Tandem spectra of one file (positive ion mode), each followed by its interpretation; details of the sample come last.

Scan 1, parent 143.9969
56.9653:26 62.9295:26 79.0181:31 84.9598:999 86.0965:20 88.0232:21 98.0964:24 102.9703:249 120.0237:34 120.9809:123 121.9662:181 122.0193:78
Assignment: Likely inorganic or metal-containing ion. Confidence 0.80. RT = 38 s

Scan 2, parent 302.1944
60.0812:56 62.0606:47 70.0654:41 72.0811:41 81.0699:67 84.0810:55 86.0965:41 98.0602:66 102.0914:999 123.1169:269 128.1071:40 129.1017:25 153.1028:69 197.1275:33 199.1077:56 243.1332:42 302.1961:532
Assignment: Low-mass fragments fit 153.1028 C8H13N2O+, 123.1169 C9H15+, 102.0914 C5H12NO+, 98.0602 C5H8NO+, 84.0810 C5H10N+, 81.0699 C6H9+, 60.0812 C3H10N+. RT = 38 s

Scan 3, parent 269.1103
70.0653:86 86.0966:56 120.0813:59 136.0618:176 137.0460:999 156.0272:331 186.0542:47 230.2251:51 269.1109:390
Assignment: Composition C10H18N2NaO5+; not identified further. Another ion of the same compound would help confirm this. RT = 37 s
